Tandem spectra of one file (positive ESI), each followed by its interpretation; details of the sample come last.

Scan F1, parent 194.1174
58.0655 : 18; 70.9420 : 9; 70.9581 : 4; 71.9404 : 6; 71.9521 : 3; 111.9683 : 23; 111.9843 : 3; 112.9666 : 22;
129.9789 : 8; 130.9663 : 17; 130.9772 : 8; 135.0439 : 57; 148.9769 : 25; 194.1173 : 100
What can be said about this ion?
Likely formula C11H16NO2 ([M]+, ion C11H16NO2+). Eluted at 8.1 min.

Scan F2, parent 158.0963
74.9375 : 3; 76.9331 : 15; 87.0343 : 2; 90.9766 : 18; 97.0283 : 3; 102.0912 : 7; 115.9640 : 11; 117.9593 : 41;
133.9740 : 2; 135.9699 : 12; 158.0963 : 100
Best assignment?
Reads as inorganic or metal-containing ion. Eluted at 8.1 min.

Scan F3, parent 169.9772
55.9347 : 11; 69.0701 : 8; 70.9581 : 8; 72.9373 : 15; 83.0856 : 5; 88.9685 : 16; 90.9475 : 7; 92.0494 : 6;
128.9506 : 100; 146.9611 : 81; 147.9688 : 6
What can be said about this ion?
Reads as inorganic or metal-containing ion. Eluted at 8.1 min.

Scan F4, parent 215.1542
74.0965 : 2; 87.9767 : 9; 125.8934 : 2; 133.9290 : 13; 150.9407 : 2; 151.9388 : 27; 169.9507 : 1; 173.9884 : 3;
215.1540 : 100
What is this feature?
Reads as inorganic or metal-containing ion. Eluted at 8.1 min.

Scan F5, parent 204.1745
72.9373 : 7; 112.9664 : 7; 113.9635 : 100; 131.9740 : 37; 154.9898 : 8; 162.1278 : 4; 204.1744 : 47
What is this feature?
Composition C14H22N+; not identified further. This ion alone may not settle the call. Much of the strong signal is not assigned to this ion. Eluted at 8.2 min.

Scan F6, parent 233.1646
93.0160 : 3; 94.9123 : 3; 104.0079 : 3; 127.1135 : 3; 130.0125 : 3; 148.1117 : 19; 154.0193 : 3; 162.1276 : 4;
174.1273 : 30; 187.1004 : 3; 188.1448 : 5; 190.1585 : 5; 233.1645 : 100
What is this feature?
Composition C14H21N2O+; not identified further. A better scan would help confirm this. Eluted at 8.2 min.
Peaks: 233.1645 = precursor; 190.1585 = C13H20N+ (HNCO lost); 174.1273 = C12H16N+ (C2H5NO lost); 162.1276 = C11H16N+ (C3H5NO lost); 148.1117 = C10H14N+ (C4H7NO lost)

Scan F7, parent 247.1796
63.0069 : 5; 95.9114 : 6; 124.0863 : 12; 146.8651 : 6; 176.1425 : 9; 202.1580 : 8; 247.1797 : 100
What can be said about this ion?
Composition C15H23N2O+; not identified further. A better scan would help confirm this. Eluted at 8.2 min.

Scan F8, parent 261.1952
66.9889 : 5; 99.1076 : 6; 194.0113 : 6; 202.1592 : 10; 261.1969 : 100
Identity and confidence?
Best ion formula, uncertain: C16H25N2O+. A better scan would help confirm this. Eluted at 8.2 min.

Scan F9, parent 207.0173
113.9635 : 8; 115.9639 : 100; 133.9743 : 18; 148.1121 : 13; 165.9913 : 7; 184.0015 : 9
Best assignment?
Reads as inorganic or metal-containing ion. Eluted at 8.2 min.

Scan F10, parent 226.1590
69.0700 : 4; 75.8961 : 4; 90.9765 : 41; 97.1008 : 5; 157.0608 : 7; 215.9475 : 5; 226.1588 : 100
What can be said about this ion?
Low-mass fragments fit 69.0700 C5H9+. Eluted at 8.2 min.

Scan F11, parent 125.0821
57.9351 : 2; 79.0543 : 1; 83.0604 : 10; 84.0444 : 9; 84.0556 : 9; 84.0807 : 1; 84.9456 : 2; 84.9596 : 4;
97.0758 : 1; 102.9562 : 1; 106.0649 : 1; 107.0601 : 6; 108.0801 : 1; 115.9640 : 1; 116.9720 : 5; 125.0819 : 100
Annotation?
Best ion formula, uncertain: C5H9N4+. Eluted at 8.3 min.

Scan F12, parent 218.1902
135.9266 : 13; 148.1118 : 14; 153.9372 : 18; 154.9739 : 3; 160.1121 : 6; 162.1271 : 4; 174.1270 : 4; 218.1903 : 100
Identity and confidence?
Best ion formula, uncertain: C15H24N+. Eluted at 8.3 min.

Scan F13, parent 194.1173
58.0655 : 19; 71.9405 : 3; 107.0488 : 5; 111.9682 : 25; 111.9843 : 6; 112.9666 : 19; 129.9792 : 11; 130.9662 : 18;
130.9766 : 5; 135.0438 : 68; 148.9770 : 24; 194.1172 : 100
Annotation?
Likely formula C11H16NO2 ([M]+, ion C11H16NO2+). Eluted at 8.3 min.

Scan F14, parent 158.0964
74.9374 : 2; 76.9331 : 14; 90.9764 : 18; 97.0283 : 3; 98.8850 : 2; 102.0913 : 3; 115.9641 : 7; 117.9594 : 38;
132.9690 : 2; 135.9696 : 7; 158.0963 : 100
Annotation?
Reads as inorganic or metal-containing ion. Eluted at 8.3 min.

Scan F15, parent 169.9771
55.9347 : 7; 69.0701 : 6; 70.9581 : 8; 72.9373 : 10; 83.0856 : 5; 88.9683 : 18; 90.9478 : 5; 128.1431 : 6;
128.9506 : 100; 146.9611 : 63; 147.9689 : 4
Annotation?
Reads as inorganic or metal-containing ion. Eluted at 8.3 min.

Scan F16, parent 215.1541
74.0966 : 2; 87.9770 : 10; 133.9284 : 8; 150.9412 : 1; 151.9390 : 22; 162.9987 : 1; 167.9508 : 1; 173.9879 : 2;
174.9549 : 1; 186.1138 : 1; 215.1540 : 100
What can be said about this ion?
Reads as inorganic or metal-containing ion. Eluted at 8.3 min.

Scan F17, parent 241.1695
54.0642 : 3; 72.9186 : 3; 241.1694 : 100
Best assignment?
Best ion formula, uncertain: C16H21N2+. A better scan would help confirm this. Eluted at 8.3 min.

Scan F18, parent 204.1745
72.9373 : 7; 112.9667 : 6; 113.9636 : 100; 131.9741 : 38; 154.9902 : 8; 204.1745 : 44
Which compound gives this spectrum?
Composition C14H22N+; not identified further. This ion alone may not settle the call. Much of the strong signal is not assigned to this ion. Eluted at 8.3 min.

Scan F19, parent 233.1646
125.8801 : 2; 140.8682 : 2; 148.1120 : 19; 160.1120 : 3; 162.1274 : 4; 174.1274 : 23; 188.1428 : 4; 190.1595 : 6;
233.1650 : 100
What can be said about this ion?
Likely formula C14H20N2O ([M+H]+, ion C14H21N2O+). Eluted at 8.3 min.
Peaks: 233.1650 = precursor; 190.1595 = C13H20N+ (HNCO lost); 188.1428 = C13H18N+ (CH3NO lost); 174.1274 = C12H16N+ (C2H5NO lost); 162.1274 = C11H16N+ (C3H5NO lost); 160.1120 = C11H14N+ (C3H7NO lost); 148.1120 = C10H14N+ (C4H7NO lost)

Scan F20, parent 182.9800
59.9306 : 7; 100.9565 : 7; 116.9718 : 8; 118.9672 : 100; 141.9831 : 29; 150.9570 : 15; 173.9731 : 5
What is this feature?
Reads as inorganic or metal-containing ion. Eluted at 8.4 min.

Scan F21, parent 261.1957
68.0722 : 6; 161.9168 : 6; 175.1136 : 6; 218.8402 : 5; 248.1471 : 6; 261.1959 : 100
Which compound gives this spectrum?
Best ion formula, uncertain: C16H25N2O+. Eluted at 8.4 min.

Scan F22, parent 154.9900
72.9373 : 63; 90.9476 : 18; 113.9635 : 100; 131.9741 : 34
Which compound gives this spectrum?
Reads as inorganic or metal-containing ion. Eluted at 8.4 min.

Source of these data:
Organism: Rattus
Instrument: Q Exactive
Study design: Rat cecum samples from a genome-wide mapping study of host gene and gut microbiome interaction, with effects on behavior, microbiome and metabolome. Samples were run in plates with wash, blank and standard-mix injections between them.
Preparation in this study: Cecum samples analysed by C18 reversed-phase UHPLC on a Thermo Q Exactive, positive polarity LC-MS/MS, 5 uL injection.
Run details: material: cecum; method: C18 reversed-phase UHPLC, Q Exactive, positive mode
Data set: SEED - Rat Cecum
Accession: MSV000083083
